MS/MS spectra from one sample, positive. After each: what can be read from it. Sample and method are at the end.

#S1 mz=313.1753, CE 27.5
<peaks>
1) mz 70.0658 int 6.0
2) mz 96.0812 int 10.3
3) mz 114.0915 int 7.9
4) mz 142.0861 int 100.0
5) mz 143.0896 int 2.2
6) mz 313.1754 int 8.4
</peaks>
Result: Ranked ion formulas (unconfirmed): C15H25N2O5+, score 0.67. Top candidate: [M+H]+ of C15H24N2O5. Assuming C15H25N2O5+: fragments: 142.0861 C7H12NO2+, 114.0915 C6H12NO+, 96.0812 C6H10N+, 70.0658 C4H8N+.

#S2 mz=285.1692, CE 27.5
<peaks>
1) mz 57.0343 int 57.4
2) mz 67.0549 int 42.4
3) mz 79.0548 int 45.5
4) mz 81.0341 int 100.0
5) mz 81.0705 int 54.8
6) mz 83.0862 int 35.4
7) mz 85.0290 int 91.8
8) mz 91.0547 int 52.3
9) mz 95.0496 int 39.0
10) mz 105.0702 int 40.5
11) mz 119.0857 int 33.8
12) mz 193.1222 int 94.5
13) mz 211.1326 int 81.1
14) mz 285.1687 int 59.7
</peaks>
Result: Ion C15H25O5+, likely [M+H]+ of C15H24O5; structure open. Likely class: Fatty Acyls.
Possible structures for C15H24O5 [M+H]+ (probability): O=C(CCCCCCCc1ccco1)OCC(O)CO (in silico) (11%); CCC=CCC1C(=O)CCC1CC(=O)OCC(O)CO (10%); something else (79%)
Peaks: 285.1687 precursor; 211.1326 C12H19O3+; 193.1222 C12H17O2+; 119.0857 C9H11+; 105.0702 C8H9+; 95.0496 C6H7O+; 91.0547 C7H7+; 85.0290 C4H5O2+; 83.0862 C6H11+; 81.0705 C6H9+; 81.0341 C5H5O+; 79.0548 C6H7+; 67.0549 C5H7+; 57.0343 C3H5O+

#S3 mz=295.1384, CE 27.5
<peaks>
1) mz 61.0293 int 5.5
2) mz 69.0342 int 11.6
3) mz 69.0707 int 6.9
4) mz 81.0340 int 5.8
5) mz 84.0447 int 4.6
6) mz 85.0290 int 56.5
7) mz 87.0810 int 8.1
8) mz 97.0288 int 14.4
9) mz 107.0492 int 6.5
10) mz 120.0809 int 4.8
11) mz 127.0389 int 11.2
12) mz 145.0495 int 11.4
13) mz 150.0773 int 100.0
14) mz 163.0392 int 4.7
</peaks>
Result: Ion C12H23O8+, likely [M+H]+ of C12H22O8; structure open.
Peaks: 163.0392 C9H7O3+; 145.0495 C6H9O4+; 127.0389 C6H7O3+; 107.0492 C7H7O+; 97.0288 C5H5O2+; 87.0810 C5H11O+; 85.0290 C4H5O2+; 81.0340 C5H5O+; 69.0707 C5H9+; 69.0342 C4H5O+; 61.0293 C2H5O2+

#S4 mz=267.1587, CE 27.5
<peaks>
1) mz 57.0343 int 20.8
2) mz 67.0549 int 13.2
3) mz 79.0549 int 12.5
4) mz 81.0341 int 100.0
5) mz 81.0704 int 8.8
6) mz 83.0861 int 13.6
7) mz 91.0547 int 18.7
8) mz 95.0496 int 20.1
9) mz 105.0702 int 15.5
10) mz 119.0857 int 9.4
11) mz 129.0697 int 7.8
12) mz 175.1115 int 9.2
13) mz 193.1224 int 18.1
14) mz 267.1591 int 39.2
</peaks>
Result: Ion C15H23O4+, likely [M+H]+ of C15H22O4; structure open.
Possible structures for C15H22O4 [M+H]+ (probability): O=C(CCCCCCCc1ccco1)OCC1CO1 (in silico) (14%); something else (86%)
Peaks: 267.1591 precursor; 193.1224 C12H17O2+; 175.1115 C12H15O+; 129.0697 C10H9+; 119.0857 C9H11+; 105.0702 C8H9+; 95.0496 C6H7O+; 91.0547 C7H7+; 83.0861 C6H11+; 81.0704 C6H9+; 81.0341 C5H5O+; 79.0549 C6H7+; 67.0549 C5H7+; 57.0343 C3H5O+

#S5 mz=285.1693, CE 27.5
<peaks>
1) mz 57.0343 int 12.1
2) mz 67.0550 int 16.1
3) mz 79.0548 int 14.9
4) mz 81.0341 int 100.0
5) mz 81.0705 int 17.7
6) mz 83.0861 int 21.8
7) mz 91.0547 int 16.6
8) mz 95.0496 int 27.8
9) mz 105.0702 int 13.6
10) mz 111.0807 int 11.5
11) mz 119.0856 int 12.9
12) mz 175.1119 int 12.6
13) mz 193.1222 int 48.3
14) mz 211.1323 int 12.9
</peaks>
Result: Ion C15H25O5+, likely [M+H]+ of C15H24O5; structure open. Likely class: Fatty Acyls.
Possible structures for C15H24O5 [M+H]+ (probability): O=C(CCCCCCCc1ccco1)OCC(O)CO (in silico) (11%); CCC=CCC1C(=O)CCC1CC(=O)OCC(O)CO (10%); something else (79%)
Peaks: 211.1323 C12H19O3+; 193.1222 C12H17O2+; 175.1119 C12H15O+; 119.0856 C9H11+; 111.0807 C7H11O+; 105.0702 C8H9+; 95.0496 C6H7O+; 91.0547 C7H7+; 83.0861 C6H11+; 81.0705 C6H9+; 81.0341 C5H5O+; 79.0548 C6H7+; 67.0550 C5H7+; 57.0343 C3H5O+

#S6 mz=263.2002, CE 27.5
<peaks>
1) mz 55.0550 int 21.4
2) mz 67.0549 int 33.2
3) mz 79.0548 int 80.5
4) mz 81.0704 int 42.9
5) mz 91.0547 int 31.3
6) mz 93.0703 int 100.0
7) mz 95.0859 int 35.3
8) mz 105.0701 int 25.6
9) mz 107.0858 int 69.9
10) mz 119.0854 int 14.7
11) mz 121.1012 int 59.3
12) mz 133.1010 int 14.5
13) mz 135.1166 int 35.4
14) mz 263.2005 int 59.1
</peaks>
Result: Tentatively the lipid FA 17:3;O (C17H28O3, [M+H-H2O]+).
Peaks: 263.2005 precursor; 135.1166 C10H15+; 133.1010 C10H13+; 121.1012 C9H13+; 119.0854 C9H11+; 107.0858 C8H11+; 105.0701 C8H9+; 95.0859 C7H11+; 93.0703 C7H9+; 91.0547 C7H7+; 81.0704 C6H9+; 79.0548 C6H7+; 67.0549 C5H7+; 55.0550 C4H7+

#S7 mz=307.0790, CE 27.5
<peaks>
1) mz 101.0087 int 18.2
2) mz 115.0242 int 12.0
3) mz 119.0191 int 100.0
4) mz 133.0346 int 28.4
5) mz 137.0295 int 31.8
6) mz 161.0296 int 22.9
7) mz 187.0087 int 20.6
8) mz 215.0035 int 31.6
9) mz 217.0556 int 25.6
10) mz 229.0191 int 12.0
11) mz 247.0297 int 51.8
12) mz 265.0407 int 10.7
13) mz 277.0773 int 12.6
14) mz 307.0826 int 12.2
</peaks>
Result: No annotation.

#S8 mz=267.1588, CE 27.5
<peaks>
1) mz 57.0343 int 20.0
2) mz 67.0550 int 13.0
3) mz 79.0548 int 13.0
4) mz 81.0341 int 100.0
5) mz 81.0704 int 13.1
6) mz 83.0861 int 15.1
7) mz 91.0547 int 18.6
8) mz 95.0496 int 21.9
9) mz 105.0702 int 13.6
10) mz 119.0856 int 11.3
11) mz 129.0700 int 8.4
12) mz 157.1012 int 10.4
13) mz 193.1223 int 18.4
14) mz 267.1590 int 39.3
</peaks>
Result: Ion C15H23O4+, likely [M+H]+ of C15H22O4; structure open.
Possible structures for C15H22O4 [M+H]+ (probability): O=C(CCCCCCCc1ccco1)OCC1CO1 (in silico) (14%); something else (86%)
Peaks: 267.1590 precursor; 193.1223 C12H17O2+; 157.1012 C12H13+; 129.0700 C10H9+; 119.0856 C9H11+; 105.0702 C8H9+; 95.0496 C6H7O+; 91.0547 C7H7+; 83.0861 C6H11+; 81.0704 C6H9+; 81.0341 C5H5O+; 79.0548 C6H7+; 67.0550 C5H7+; 57.0343 C3H5O+

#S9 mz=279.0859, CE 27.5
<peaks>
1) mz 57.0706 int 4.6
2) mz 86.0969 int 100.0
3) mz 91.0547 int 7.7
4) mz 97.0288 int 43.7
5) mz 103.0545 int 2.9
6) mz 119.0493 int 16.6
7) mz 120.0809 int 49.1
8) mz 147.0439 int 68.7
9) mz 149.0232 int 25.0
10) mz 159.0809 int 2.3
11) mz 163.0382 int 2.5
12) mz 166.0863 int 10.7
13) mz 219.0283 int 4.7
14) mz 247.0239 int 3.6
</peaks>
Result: Neutral losses: C5H8O4 to 147.0439. Fragments with one fitting formula: 120.0809 C8H10N+, 97.0288 C5H5O2+, 91.0547 C7H7+, 86.0969 C5H12N+. Often a marker: 120.0809 (phenylalanine immonium), 86.0969 (leucine or isoleucine immonium); isomers are possible.

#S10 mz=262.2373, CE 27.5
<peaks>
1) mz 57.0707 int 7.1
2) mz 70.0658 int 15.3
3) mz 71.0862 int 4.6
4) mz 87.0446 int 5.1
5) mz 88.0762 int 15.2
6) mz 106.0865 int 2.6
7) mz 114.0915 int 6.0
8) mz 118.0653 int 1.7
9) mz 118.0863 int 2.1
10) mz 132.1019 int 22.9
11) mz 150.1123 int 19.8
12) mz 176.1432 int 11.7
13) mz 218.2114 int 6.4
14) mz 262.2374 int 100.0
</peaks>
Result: [M]+ of C14H32NO3; best candidate, uncertain: tris(2-hydroxyethyl)-octylazanium, CCCCCCCC[N+](CCO)(CCO)CCO. Likely class: Organonitrogen compounds.
Possible structures for C14H32NO3 [M]+ (probability): tris(2-hydroxyethyl)-octylazanium, CCCCCCCC[N+](CCO)(CCO)CCO (67%); something else (33%)
Peaks: 262.2374 precursor; 218.2114 C12H28NO2+; 150.1123 C6H16NO3+; 132.1019 C6H14NO2+; 118.0863 C5H12NO2+; 114.0915 C6H12NO+; 106.0865 C4H12NO2+; 88.0762 C4H10NO+; 87.0446 C4H7O2+; 71.0862 C5H11+; 70.0658 C4H8N+; 57.0707 C4H9+

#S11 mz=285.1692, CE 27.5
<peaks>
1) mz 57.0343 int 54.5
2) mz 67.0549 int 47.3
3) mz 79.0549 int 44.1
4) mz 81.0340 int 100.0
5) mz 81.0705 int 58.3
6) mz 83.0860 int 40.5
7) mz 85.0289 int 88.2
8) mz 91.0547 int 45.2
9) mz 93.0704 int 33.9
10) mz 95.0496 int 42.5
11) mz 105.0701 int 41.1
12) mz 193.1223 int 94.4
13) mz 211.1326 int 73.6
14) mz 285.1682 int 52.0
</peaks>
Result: Ion C15H25O5+, likely [M+H]+ of C15H24O5; structure open. Likely class: Fatty Acyls.
Possible structures for C15H24O5 [M+H]+ (probability): O=C(CCCCCCCc1ccco1)OCC(O)CO (in silico) (11%); CCC=CCC1C(=O)CCC1CC(=O)OCC(O)CO (10%); something else (79%)
Peaks: 285.1682 precursor; 211.1326 C12H19O3+; 193.1223 C12H17O2+; 105.0701 C8H9+; 95.0496 C6H7O+; 93.0704 C7H9+; 91.0547 C7H7+; 85.0289 C4H5O2+; 83.0860 C6H11+; 81.0705 C6H9+; 81.0340 C5H5O+; 79.0549 C6H7+; 67.0549 C5H7+; 57.0343 C3H5O+

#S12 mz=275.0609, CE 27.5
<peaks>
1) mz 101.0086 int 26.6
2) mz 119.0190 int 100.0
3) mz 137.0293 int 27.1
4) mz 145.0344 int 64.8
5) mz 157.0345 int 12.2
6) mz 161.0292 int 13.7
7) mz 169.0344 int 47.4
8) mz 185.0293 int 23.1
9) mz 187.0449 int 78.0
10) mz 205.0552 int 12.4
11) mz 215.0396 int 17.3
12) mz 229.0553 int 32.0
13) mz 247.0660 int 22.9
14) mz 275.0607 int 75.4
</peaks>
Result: Neutral losses: CO to 247.0660, CH2O2 to 229.0553, C2H4O2 to 215.0396.

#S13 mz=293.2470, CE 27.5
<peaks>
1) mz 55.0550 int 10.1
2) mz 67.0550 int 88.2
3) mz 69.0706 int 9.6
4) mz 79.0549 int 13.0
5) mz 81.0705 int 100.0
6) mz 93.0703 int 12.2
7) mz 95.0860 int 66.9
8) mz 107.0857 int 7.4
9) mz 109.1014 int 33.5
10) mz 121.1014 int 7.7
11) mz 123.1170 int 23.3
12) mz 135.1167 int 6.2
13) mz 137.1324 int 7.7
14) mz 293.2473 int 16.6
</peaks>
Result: Tentatively the lipid FA 18:3 methyl ester (C19H32O2, [M+H]+).
Peaks: 293.2473 precursor; 137.1324 C10H17+; 135.1167 C10H15+; 123.1170 C9H15+; 121.1014 C9H13+; 109.1014 C8H13+; 107.0857 C8H11+; 95.0860 C7H11+; 93.0703 C7H9+; 81.0705 C6H9+; 79.0549 C6H7+; 69.0706 C5H9+; 67.0550 C5H7+; 55.0550 C4H7+

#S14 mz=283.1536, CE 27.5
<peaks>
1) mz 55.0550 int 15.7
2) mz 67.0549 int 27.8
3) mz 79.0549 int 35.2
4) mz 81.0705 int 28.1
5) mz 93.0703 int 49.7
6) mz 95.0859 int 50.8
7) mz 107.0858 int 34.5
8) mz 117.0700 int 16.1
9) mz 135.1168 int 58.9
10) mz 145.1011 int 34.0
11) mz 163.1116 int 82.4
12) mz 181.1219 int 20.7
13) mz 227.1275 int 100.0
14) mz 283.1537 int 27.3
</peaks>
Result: Ion C15H23O5+, likely [M+H]+ of C15H22O5; structure open.
Peaks: 283.1537 precursor; 227.1275 C12H19O4+; 181.1219 C11H17O2+; 163.1116 C11H15O+; 145.1011 C11H13+; 135.1168 C10H15+; 117.0700 C9H9+; 107.0858 C8H11+; 95.0859 C7H11+; 93.0703 C7H9+; 81.0705 C6H9+; 79.0549 C6H7+; 67.0549 C5H7+; 55.0550 C4H7+

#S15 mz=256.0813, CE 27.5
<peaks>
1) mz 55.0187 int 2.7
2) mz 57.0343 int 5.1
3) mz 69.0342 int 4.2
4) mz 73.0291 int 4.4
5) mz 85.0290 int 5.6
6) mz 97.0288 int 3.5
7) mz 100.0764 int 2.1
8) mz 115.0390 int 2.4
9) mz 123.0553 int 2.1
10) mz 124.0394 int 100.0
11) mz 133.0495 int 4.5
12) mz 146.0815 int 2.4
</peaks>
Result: [M]+ of C11H14NO6, probably ribosylnicotinic acid, O=C([O-])c1ccc[n+](C2OC(CO)C(O)C2O)c1. Likely class: Organooxygen compounds.
Possible structures for C11H13NO6 [M]+ (probability): ribosylnicotinic acid, O=C([O-])c1ccc[n+](C2OC(CO)C(O)C2O)c1 (82%); something else (18%)
Peaks: 133.0495 C5H9O4+ from *C1OC(CO)C(O)C1O; 124.0394 C6H6NO2+ from *[n+]1cccc(C(=O)[O-])c1; 85.0290 C4H5O2+; 73.0291 C3H5O2+; 69.0342 C4H5O+; 57.0343 C3H5O+

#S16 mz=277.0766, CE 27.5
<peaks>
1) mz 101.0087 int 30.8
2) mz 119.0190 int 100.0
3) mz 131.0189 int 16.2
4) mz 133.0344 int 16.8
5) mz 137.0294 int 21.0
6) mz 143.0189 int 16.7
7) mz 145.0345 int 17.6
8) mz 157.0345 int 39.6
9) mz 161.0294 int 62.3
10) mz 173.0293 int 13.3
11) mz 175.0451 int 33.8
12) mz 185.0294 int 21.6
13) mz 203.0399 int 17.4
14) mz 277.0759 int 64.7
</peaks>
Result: Neutral losses: C5H8O4 to 145.0345, C6H10O4 to 131.0189.

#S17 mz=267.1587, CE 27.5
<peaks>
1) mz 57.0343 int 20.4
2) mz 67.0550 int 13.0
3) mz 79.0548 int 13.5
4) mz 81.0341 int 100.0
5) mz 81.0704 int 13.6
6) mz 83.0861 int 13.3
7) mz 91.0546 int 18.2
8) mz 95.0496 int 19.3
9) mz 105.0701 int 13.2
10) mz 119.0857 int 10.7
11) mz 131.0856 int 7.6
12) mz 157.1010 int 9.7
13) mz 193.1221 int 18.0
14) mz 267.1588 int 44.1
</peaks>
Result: Ion C15H23O4+, likely [M+H]+ of C15H22O4; structure open.
Possible structures for C15H22O4 [M+H]+ (probability): O=C(CCCCCCCc1ccco1)OCC1CO1 (in silico) (14%); something else (86%)
Peaks: 267.1588 precursor; 193.1221 C12H17O2+; 157.1010 C12H13+; 131.0856 C10H11+; 119.0857 C9H11+; 105.0701 C8H9+; 95.0496 C6H7O+; 91.0546 C7H7+; 83.0861 C6H11+; 81.0704 C6H9+; 81.0341 C5H5O+; 79.0548 C6H7+; 67.0550 C5H7+; 57.0343 C3H5O+

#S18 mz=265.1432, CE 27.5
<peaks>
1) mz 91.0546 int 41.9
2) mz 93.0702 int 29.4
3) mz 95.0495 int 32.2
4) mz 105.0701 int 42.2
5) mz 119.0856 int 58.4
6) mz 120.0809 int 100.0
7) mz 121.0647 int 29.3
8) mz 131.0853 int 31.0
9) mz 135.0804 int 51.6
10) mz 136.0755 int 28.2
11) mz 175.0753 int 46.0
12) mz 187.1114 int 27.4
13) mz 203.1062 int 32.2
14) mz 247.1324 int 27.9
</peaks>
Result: Neutral losses: H2O to 247.1324, C6H10O4 to 119.0856. Fragments with one fitting formula: 135.0804 C9H11O+, 131.0853 C10H11+, 121.0647 C8H9O+, 120.0809 C8H10N+, 119.0856 C9H11+, 105.0701 C8H9+, 95.0495 C6H7O+, 93.0702 C7H9+, 91.0546 C7H7+. Often a marker: 120.0809 (phenylalanine immonium), 91.0546 (benzyl or tropylium); isomers are possible.

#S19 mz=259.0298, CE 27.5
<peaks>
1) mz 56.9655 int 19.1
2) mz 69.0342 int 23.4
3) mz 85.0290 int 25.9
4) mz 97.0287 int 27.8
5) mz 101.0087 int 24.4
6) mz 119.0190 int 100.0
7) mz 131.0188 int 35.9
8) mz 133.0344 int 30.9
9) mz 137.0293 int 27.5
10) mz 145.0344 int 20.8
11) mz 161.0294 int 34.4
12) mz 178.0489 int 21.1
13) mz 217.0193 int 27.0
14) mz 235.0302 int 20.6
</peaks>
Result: Neutral losses: C2H2O to 217.0193.

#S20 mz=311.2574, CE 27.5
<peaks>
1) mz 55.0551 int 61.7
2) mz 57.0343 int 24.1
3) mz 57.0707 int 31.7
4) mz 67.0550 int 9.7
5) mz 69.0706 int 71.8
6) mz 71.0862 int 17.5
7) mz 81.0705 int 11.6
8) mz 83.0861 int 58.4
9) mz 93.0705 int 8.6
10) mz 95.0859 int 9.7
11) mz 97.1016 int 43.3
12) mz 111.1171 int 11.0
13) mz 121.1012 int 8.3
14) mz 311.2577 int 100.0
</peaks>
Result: Tentatively the lipid MG 16:1 (C19H36O4, [M+H-H2O]+).
Peaks: 311.2577 precursor; 121.1012 C9H13+; 111.1171 C8H15+; 97.1016 C7H13+; 95.0859 C7H11+; 93.0705 C7H9+; 83.0861 C6H11+; 81.0705 C6H9+; 71.0862 C5H11+; 69.0706 C5H9+; 67.0550 C5H7+; 57.0707 C4H9+; 57.0343 C3H5O+; 55.0551 C4H7+

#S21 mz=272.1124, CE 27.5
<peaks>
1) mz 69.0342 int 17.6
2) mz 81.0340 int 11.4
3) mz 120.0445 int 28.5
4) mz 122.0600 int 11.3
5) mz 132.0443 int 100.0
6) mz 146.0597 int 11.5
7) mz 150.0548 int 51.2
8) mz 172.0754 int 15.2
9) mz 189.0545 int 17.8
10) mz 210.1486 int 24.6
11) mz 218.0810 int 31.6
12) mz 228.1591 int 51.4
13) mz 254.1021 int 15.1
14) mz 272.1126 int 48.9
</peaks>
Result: [M+H]+ of C12H17NO6; best candidate, uncertain: O=C(O)c1ccccc1NCC(O)C(O)C(O)CO. Likely class: Benzene and substituted derivatives.
Possible structures for C12H17NO6 [M+H]+ (probability): O=C(O)c1ccccc1NCC(O)C(O)C(O)CO (66%); something else (34%)
Peaks: 272.1126 precursor; 254.1021 C12H16NO5+; 218.0810 C12H12NO3+; 189.0545 C11H9O3+; 172.0754 C11H10NO+; 150.0548 C8H8NO2+; 146.0597 C9H8NO+; 132.0443 C8H6NO+; 122.0600 C7H8NO+; 120.0445 C7H6NO+; 81.0340 C5H5O+; 69.0342 C4H5O+

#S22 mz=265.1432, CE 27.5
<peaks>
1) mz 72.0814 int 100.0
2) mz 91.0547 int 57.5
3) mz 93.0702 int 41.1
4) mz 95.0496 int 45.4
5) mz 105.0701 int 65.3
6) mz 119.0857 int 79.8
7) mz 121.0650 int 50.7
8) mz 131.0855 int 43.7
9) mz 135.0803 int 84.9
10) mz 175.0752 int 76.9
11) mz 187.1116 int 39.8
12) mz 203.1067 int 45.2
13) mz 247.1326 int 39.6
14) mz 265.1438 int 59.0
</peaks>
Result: The ion is C15H21O4+.
Peaks: 265.1438 precursor; 247.1326 C15H19O3+; 203.1067 C13H15O2+; 187.1116 C13H15O+; 175.0752 C11H11O2+; 135.0803 C9H11O+; 131.0855 C10H11+; 121.0650 C8H9O+; 119.0857 C9H11+; 105.0701 C8H9+; 95.0496 C6H7O+; 93.0702 C7H9+; 91.0547 C7H7+

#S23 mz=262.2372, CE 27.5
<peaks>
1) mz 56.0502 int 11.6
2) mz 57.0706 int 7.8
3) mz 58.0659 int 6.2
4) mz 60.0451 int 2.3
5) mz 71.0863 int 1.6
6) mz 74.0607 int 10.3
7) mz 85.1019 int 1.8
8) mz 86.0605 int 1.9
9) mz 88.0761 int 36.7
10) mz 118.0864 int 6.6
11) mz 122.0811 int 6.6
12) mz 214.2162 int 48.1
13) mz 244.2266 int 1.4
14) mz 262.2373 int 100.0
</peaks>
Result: Tentatively N,N-bis(2-hydroxyethyl)decan-1-amine oxide, CCCCCCCCCC[N+]([O-])(CCO)CCO or a related isomer (C14H31NO3, [M+H]+).
Possible structures for C14H31NO3 [M+H]+ (probability): N,N-bis(2-hydroxyethyl)decan-1-amine oxide, CCCCCCCCCC[N+]([O-])(CCO)CCO (64%); something else (36%)
Peaks: 262.2373 precursor; 214.2162 C13H28NO+; 122.0811 C4H12NO3+; 118.0864 C5H12NO2+; 88.0761 C4H10NO+; 74.0607 C3H8NO+; 60.0451 C2H6NO+; 58.0659 C3H8N+; 57.0706 C4H9+; 56.0502 C3H6N+

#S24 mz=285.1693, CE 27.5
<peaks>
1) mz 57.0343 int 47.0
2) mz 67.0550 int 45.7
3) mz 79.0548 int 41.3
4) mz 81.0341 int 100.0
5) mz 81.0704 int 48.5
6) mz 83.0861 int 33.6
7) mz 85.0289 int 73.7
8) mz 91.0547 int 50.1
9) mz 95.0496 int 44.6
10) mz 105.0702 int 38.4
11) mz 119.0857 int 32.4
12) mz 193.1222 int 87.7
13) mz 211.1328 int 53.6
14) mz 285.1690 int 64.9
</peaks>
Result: Ion C15H25O5+, likely [M+H]+ of C15H24O5; structure open. Likely class: Fatty Acyls.
Possible structures for C15H24O5 [M+H]+ (probability): O=C(CCCCCCCc1ccco1)OCC(O)CO (in silico) (11%); CCC=CCC1C(=O)CCC1CC(=O)OCC(O)CO (10%); something else (79%)
Peaks: 285.1690 precursor; 211.1328 C12H19O3+; 193.1222 C12H17O2+; 119.0857 C9H11+; 105.0702 C8H9+; 95.0496 C6H7O+; 91.0547 C7H7+; 85.0289 C4H5O2+; 83.0861 C6H11+; 81.0704 C6H9+; 81.0341 C5H5O+; 79.0548 C6H7+; 67.0550 C5H7+; 57.0343 C3H5O+

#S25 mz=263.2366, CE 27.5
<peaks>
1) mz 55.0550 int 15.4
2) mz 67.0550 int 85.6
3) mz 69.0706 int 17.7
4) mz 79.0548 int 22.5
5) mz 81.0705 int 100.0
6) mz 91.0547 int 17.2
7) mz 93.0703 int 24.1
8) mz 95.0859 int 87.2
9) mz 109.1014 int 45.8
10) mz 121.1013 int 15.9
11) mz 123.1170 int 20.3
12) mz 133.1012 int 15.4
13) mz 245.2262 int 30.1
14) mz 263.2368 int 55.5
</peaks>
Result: The ion is C18H31O+. Likely class: Fatty Acyls.
Peaks: 263.2368 precursor; 245.2262 C18H29+; 133.1012 C10H13+; 123.1170 C9H15+; 121.1013 C9H13+; 109.1014 C8H13+; 95.0859 C7H11+; 93.0703 C7H9+; 91.0547 C7H7+; 81.0705 C6H9+; 79.0548 C6H7+; 69.0706 C5H9+; 67.0550 C5H7+; 55.0550 C4H7+

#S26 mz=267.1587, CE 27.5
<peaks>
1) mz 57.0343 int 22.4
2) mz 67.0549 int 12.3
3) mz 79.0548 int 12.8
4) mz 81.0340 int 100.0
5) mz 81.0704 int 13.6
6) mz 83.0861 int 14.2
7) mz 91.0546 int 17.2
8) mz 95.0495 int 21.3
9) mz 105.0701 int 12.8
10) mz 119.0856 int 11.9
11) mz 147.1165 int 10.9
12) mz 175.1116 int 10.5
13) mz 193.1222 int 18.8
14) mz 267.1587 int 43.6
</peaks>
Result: Ion C15H23O4+, likely [M+H]+ of C15H22O4; structure open.
Possible structures for C15H22O4 [M+H]+ (probability): O=C(CCCCCCCc1ccco1)OCC1CO1 (in silico) (14%); something else (86%)
Peaks: 267.1587 precursor; 193.1222 C12H17O2+; 175.1116 C12H15O+; 147.1165 C11H15+; 119.0856 C9H11+; 105.0701 C8H9+; 95.0495 C6H7O+; 91.0546 C7H7+; 83.0861 C6H11+; 81.0704 C6H9+; 81.0340 C5H5O+; 79.0548 C6H7+; 67.0549 C5H7+; 57.0343 C3H5O+

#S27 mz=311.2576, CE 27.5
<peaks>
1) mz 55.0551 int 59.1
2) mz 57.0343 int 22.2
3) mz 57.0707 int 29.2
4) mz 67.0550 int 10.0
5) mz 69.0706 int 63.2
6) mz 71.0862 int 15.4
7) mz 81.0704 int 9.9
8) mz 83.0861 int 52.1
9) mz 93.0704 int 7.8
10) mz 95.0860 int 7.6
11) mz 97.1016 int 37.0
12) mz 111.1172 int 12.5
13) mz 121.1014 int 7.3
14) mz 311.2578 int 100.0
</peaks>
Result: Tentatively the lipid MG 16:1 (C19H36O4, [M+H-H2O]+).
Peaks: 311.2578 precursor; 121.1014 C9H13+; 111.1172 C8H15+; 97.1016 C7H13+; 95.0860 C7H11+; 93.0704 C7H9+; 83.0861 C6H11+; 81.0704 C6H9+; 71.0862 C5H11+; 69.0706 C5H9+; 67.0550 C5H7+; 57.0707 C4H9+; 57.0343 C3H5O+; 55.0551 C4H7+

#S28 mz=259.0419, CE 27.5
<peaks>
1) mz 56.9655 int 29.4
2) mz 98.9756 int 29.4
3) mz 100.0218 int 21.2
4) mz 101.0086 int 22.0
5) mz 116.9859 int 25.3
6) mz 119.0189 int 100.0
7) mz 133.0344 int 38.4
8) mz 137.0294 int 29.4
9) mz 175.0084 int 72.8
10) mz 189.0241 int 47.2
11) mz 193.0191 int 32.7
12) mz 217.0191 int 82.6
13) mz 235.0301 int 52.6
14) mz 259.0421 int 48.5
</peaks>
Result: Unknown.

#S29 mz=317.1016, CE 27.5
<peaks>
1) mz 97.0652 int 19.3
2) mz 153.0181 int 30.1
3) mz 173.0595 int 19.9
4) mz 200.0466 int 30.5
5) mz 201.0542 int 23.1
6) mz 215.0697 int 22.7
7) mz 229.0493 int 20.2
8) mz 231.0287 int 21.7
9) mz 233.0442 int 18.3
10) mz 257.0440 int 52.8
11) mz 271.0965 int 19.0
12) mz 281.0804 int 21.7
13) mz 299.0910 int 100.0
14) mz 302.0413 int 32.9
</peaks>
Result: Ion C17H17O6+, likely [M+H]+ of C17H16O6; structure open.
Possible structures for C17H16O6 [M+H]+ (probability): Peniciphenalenin D, Cc1cc(O)c(C(=O)O)c2c1C1=C(C(=O)C2=O)C(C)(C)C(C)O1 (7%); CC(C)=CCC(OC=O)C1=CC(=O)c2c(O)ccc(O)c2C1=O (5%); something else (88%)
Peaks: 299.0910 C17H15O5+; 281.0804 C17H13O4+; 271.0965 C16H15O4+; 257.0440 C14H9O5+; 233.0442 C12H9O5+; 231.0287 C12H7O5+; 229.0493 C13H9O4+; 215.0697 C13H11O3+; 201.0542 C12H9O3+; 200.0466 C12H8O3+•; 173.0595 C11H9O2+; 153.0181 C7H5O4+; 97.0652 C6H9O+
